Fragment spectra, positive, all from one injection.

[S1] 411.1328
93.0590;7.5, 108.0458;47.3, 115.0419;7.1 [C8H5N+•], 122.0619;6.6, 124.0385;18.2, 124.0861;30.5, 132.0812;6.8 [C9H10N+], 153.0411;16.7 [C5H5N4O2+], 156.0124;17.7 [C6H6NO2S+], 157.0119;7.0 [C4H3N3O4+•], 186.0328;22.2 [C6H8N3O2S+], 204.0450;57.6, 205.0475;16.4, 206.0476;6.4, 208.0986;6.1, 224.0917;19.4 [C11H14NO4+], 240.0844;12.7 [C15H14NS+], 256.0857;7.1 [C8H18NO6S+], 257.0865;6.7 [C13H13N4S+], 288.0551;31.2 [C11H14NO6S+], 289.0580;12.4, 411.1322;100.0 [C17H23N4O6S+ precursor]
Best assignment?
C17H23N4O6S+; most likely C17H22N4O6S as [M+H]+. No structure assigned. Retention 1.5 min.
Chance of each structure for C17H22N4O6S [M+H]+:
Cc1cc(C)nc(NS(=O)(=O)c2ccc(NC3OCC(O)C(O)C3O)cc2)n1 (in silico) 0.16
Cc1cc(C)nc(NS(=O)(=O)c2ccc(NC3OC(CO)C(O)C3O)cc2)n1 (in silico) 0.04
other 0.80

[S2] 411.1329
94.0648;10.2 [C6H8N+], 108.0445;56.1 [C6H6NO+], 118.0648;7.2 [C8H8N+], 124.0386;27.1 [C6H6NO2+], 124.0872;18.0 [C6H10N3+], 136.0855;7.6, 153.0432;9.7, 156.0138;16.7, 172.0797;7.0 [C8H14NOS+], 186.0309;27.1, 204.0431;100.0, 205.0471;7.1, 206.0835;7.7, 208.0968;6.4 [C11H14NO3+], 224.0896;13.8, 225.0926;8.3, 226.1067;6.5, 240.0869;9.6 [C11H14NO5+], 256.0873;9.5, 279.0918;12.9 [C12H15N4O2S+], 288.0538;41.3 [C11H14NO6S+], 411.1344;74.7 [C17H23N4O6S+ precursor]
Best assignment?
C17H23N4O6S+; most likely C17H22N4O6S as [M+H]+. No structure assigned. Retention 1.6 min.
Chance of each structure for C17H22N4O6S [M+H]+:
Cc1cc(C)nc(NS(=O)(=O)c2ccc(NC3OCC(O)C(O)C3O)cc2)n1 (in silico) 0.16
Cc1cc(C)nc(NS(=O)(=O)c2ccc(NC3OC(CO)C(O)C3O)cc2)n1 (in silico) 0.04
other 0.80

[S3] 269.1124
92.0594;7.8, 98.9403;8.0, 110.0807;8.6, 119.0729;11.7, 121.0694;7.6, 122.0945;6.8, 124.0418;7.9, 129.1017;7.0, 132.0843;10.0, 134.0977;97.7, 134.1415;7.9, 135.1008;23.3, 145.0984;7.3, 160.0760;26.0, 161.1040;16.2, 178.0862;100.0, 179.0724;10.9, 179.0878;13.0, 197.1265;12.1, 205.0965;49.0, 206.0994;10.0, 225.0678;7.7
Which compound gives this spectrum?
Composition C12H17N2O5+; not identified further. A better scan would help confirm this. Retention 1.7 min.

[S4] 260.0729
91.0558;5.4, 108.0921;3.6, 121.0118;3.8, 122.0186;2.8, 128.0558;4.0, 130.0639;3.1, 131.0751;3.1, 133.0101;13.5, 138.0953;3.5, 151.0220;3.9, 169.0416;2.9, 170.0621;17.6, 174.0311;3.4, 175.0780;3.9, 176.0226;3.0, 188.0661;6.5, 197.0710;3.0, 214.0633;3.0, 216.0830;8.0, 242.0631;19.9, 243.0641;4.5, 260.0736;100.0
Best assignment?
Best ion formula, uncertain: C14H14NO2S+. A better scan would help confirm this. Retention 1.7 min.

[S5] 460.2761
84.0798;7.6, 110.0713;11.7 [C5H8N3+], 129.1003;9.5, 130.0499;28.2 [C5H8NO3+], 138.0550;9.8 [C7H8NO2+], 147.0757;40.7, 148.0466;7.6, 159.0742;10.9, 165.1111;8.1, 166.0854;7.3, 171.1134;11.7 [C8H15N2O2+], 173.1277;100.0 [C8H17N2O2+], 181.0949;9.3, 185.0929;16.2 [C8H13N2O3+], 187.1386;9.1, 201.1229;33.7 [C9H17N2O3+], 217.1171;10.3, 260.1592;20.4, 268.1289;11.7 [C12H18N3O4+], 282.1438;14.8, 285.0988;10.9, 286.1429;8.7 [C17H20NO3+]
Identity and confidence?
Best ion formula, uncertain: C20H38N5O7+. A better scan would help confirm this. Retention 2.7 min.

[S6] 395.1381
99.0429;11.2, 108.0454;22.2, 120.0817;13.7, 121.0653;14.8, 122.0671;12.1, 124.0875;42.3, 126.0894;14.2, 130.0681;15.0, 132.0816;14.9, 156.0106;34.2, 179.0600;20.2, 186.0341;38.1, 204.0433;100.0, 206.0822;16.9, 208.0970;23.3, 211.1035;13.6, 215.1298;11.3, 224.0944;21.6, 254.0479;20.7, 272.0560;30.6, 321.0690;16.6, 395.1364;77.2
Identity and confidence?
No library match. No confident formula. Low-mass fragments fit 132.0816 C9H10N+, 121.0653 C8H9O+. Retention 2.7 min.

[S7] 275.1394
84.0810;8.3 [C5H10N+], 103.0557;7.1, 130.0654;74.0 [C9H8N+], 136.0721;5.9, 142.0620;9.3, 144.0795;7.3, 146.0590;6.1, 156.0684;16.1 [C10H8N2+•], 157.0766;9.5 [C10H9N2+], 169.0744;59.9 [C8H11NO3+•], 170.0925;6.6, 172.1114;100.0 [C12H14N+], 173.1141;16.1, 175.0494;7.1 [C9H7N2O2+], 184.0861;6.0, 184.1122;8.4 [C13H14N+ (loss of C2H5NO3)], 194.0920;6.8, 196.1000;13.5 [C13H12N2+•], 201.0728;6.9, 211.1243;33.0, 257.1283;19.8 [C15H17N2O2+ (loss of H2O)], 259.0610;6.0
Annotation?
C15H19N2O3+; most likely C15H18N2O3 as [M+H]+. No structure assigned. A better scan would help confirm this. Retention 2.9 min.

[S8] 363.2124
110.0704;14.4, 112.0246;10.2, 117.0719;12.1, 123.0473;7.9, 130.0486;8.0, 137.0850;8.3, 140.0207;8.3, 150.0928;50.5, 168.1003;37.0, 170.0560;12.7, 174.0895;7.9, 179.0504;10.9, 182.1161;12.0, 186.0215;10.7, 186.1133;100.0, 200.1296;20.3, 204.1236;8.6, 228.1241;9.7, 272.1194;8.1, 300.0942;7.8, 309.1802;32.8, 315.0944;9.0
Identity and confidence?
Best ion formula, uncertain: C16H31N2O7+. A better scan would help confirm this. Retention 3.0 min.

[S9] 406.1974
98.0963;8.0 [C6H12N+], 105.0696;8.1 [C8H9+], 110.0803;9.9, 120.0840;8.4, 128.0604;7.0, 129.0775;6.4, 136.0720;6.6 [C3H10N3O3+], 146.0966;100.0 [C10H12N+], 147.0981;16.7, 157.0813;7.5, 158.0618;7.3, 193.0993;6.2, 196.0940;5.8, 231.1132;7.1 [C13H15N2O2+], 245.1175;5.8 [C15H17O3+], 245.1638;10.8, 282.1250;11.2 [C18H18O3+•], 307.1284;11.8 [C15H19N2O5+ (loss of C5H9NO)], 309.1285;8.1, 330.1248;6.8, 330.1603;6.0, 397.0722;6.2
Identity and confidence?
Best ion formula, uncertain: C20H28N3O6+. Retention 3.1 min.
Chance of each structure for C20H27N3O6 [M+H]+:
Febarbamate, CCCCOCC(CN1C(=O)NC(=O)C(CC)(c2ccccc2)C1=O)OC(N)=O 0.47
other 0.53

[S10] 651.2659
135.0987;2.6, 136.0748;3.8, 147.1137;2.7, 180.0781;2.6, 199.1058;2.5, 260.1124;4.7 [C11H18NO6+], 261.1240;9.1 [C14H17N2O3+], 273.1264;2.4, 274.1313;2.7, 275.1333;2.4, 285.1219;5.3, 287.1443;3.8, 303.1327;53.9 [C13H21NO7+•], 304.1376;8.2, 305.1386;2.5, 319.1297;4.4 [C16H19N2O5+], 320.1443;7.1, 321.1452;100.0 [C16H21N2O5+], 322.1474;19.6, 323.1546;4.6 [C23H19N2+], 374.1408;2.5, 466.1946;2.9
Identity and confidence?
Best ion formula, uncertain: C33H39N4O10+. Retention 3.2 min.

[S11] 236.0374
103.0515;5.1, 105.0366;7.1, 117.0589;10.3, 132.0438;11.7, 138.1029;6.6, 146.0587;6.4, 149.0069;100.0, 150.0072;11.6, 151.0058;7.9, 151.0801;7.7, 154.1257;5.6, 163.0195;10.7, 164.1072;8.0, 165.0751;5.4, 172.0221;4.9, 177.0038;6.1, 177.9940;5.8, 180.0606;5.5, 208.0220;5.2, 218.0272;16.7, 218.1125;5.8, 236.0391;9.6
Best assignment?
Best ion formula, uncertain: C11H10NO3S+. Retention 3.4 min.

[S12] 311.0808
84.0809;3.1, 91.0564;2.7, 92.0523;5.2 [C3H10NS+], 108.0455;46.9 [C6H6NO+], 109.0510;4.5, 110.0678;3.2, 124.0517;2.7, 137.0598;12.0 [C8H9O2+], 141.0538;5.0, 154.0605;15.9 [C6H8N3O2+], 155.0690;8.6, 156.0117;37.5 [C6H6NO2S+], 156.0767;100.0 [C6H10N3O2+], 156.1114;2.9, 157.0808;7.2, 160.0900;3.4, 173.0565;15.7 [C6H9N2O4+], 218.0200;7.2, 230.0792;12.7 [C11H10N4O2+•], 236.0326;3.5, 245.1034;24.9 [C12H13N4O2+ (loss of H2O2S)], 311.0797;23.8 [C12H15N4O4S+ precursor]
Annotation?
[M+H]+ of C12H14N4O4S, probably Sulfadimethoxine, COc1cc(NS(=O)(=O)c2ccc(N)cc2)nc(OC)n1. Likely class: Benzene and substituted derivatives. Retention 3.8 min.
Chance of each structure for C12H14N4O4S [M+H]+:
Sulfadimethoxine, COc1cc(NS(=O)(=O)c2ccc(N)cc2)nc(OC)n1 0.76
sulphamoprine, COc1cc(OC)nc(NS(=O)(=O)c2ccc(N)cc2)n1 0.09
Sulfadoxine, COc1ncnc(NS(=O)(=O)c2ccc(N)cc2)c1OC 0.05
other 0.10

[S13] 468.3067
95.0625;10.3, 110.0718;79.5 [C5H8N3+], 150.0584;5.7, 156.0768;100.0 [C6H10N3O2+], 157.0800;11.8, 159.0976;4.6, 171.1026;4.1 [C9H15O3+], 179.1048;4.7, 212.1303;4.3, 215.1529;4.2, 235.1168;4.0, 268.1824;4.1, 271.1577;5.0, 285.1552;6.3, 343.1647;6.1, 344.1748;11.9, 354.1997;4.5, 368.2212;4.2 [C23H30NO3+], 448.2800;3.9, 466.2305;4.2, 466.2835;6.6, 468.3028;36.2 [C24H42N3O6+ precursor]
Annotation?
Best ion formula, uncertain: C24H42N3O6+. Likely class: Carboxylic acids and derivatives. Retention 3.9 min.
Chance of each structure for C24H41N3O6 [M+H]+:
CCCCCCCCC1OOC(CCCCCCCC(=O)NC(Cc2cnc[nH]2)C(=O)O)O1 (in silico) 0.12
other 0.88

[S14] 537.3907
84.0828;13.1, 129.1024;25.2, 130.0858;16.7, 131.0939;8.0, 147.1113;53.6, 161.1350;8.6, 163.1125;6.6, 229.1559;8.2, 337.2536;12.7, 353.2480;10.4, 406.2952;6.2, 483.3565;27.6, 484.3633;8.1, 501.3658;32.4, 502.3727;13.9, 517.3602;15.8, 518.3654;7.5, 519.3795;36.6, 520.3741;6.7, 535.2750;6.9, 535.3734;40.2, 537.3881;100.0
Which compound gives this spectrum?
C30H53N2O6+; most likely C30H52N2O6 as [M+H]+. No structure assigned. Retention 3.9 min.

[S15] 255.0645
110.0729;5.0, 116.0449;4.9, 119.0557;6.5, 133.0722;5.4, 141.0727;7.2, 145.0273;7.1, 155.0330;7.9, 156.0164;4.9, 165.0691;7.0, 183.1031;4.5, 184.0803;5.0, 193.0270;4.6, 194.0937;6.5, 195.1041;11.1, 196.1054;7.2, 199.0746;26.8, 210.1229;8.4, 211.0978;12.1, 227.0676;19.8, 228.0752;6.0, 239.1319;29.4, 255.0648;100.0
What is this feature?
Composition C15H11O4+; not identified further. A better scan would help confirm this. Retention 3.9 min.

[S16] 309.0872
180.0794;7.2, 192.0674;2.3, 193.0738;2.0, 195.0585;1.6, 204.0688;1.6, 205.0757;10.2 [C14H9N2+], 206.0838;29.5 [C14H10N2+•], 207.0901;11.4, 208.0770;2.0, 217.0757;3.5, 232.0670;1.8, 233.0674;1.5, 234.0790;5.5, 235.0855;9.4, 236.0666;1.4, 236.0873;2.2, 263.0813;100.0 [C16H11N2O2+ (loss of CH2O2)], 264.0859;19.9, 265.0854;1.6, 281.0903;5.9, 282.0987;1.5, 309.0879;5.5 [C17H13N2O4+ precursor]
What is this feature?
[M+H]+ of C17H12N2O4, probably Flazin, O=C(O)c1cc2c([nH]c3ccccc32)c(-c2ccc(CO)o2)n1. Likely class: Harmala alkaloids. Retention 4.1 min.
Chance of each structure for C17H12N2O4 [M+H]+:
Flazin, O=C(O)c1cc2c([nH]c3ccccc32)c(-c2ccc(CO)o2)n1 0.81
other 0.19

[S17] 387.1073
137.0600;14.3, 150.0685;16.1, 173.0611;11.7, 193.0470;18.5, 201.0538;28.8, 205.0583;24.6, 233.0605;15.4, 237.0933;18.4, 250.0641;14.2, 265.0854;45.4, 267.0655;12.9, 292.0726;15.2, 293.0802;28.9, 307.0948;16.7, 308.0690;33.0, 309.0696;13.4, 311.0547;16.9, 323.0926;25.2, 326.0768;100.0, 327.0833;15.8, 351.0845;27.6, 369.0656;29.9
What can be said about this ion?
Best ion formula, uncertain: C20H19O8+. A better scan would help confirm this. Retention 4.1 min.

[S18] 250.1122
107.0364;1.9, 115.0568;2.2, 134.0463;48.6 [C5H4N5+], 135.0521;1.8, 149.0758;1.8, 152.0608;4.4, 155.0714;2.0, 165.0218;24.0, 166.0251;2.0, 167.0264;4.5, 182.0492;100.0 [C6H8N5S+ (loss of C5H8)], 182.1307;3.2, 183.0489;8.2, 184.0394;5.1, 194.0496;7.2 [C7H8N5S+ (loss of C4H8)], 199.1404;1.9, 200.1171;2.5, 204.1057;1.7, 207.0698;2.1, 227.0630;2.0, 230.2065;2.1, 250.1113;2.9 [C11H16N5S+ precursor]
Annotation?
Best ion formula, uncertain: C11H16N5S+. A better scan would help confirm this. Retention 4.5 min.
Chance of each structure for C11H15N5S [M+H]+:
N-(3-methylbut-2-enyl)-2-methylsulfanyl-7H-purin-6-amine, CSc1nc(NCC=C(C)C)c2[nH]cnc2n1 0.26
other 0.74

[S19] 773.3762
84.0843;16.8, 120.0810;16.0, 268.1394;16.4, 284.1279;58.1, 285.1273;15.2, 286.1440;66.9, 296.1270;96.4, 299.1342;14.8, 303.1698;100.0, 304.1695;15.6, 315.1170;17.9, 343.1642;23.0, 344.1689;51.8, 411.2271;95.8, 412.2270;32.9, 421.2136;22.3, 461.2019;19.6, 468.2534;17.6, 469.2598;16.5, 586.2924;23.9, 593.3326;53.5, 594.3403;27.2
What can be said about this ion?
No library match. No confident formula. Low-mass fragments fit 120.0810 C8H10N+. Possible markers: 120.0810 (phenylalanine immonium). Retention 4.5 min.

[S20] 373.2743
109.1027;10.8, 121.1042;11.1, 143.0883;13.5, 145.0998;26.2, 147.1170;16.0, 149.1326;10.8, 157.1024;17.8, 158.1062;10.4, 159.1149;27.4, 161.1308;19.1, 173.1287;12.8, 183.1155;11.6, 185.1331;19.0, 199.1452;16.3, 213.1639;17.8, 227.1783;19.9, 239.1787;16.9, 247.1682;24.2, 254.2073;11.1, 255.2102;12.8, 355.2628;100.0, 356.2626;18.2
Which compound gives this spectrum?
Composition C24H37O3+; not identified further. Retention 4.6 min.

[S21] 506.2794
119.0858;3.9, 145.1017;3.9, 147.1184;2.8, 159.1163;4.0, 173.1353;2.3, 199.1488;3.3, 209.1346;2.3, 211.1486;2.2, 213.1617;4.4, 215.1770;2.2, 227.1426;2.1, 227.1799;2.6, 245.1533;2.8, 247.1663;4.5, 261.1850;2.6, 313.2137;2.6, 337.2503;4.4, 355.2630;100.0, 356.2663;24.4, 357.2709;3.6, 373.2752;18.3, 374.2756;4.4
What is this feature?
Composition C24H44NO8S+; not identified further. A better scan would help confirm this. Retention 4.6 min.

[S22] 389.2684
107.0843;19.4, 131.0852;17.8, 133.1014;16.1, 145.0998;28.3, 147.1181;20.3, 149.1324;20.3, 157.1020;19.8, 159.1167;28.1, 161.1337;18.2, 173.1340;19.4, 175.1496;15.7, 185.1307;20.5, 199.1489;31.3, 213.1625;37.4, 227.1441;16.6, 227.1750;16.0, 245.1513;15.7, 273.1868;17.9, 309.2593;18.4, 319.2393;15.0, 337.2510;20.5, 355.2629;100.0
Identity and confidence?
Composition C24H37O4+; not identified further. A better scan would help confirm this. Retention 4.7 min.

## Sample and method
Organism or sample type: Mus musculus
MS platform: impact
Study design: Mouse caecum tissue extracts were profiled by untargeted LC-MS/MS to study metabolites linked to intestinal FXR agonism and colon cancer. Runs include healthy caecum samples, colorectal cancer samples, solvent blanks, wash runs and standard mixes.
Run details: health: healthy; extract: methanol-water (1:1); material: caecum tissue; method: C18 RP-UHPLC, Bruker Maxis Impact, positive ESI
Study: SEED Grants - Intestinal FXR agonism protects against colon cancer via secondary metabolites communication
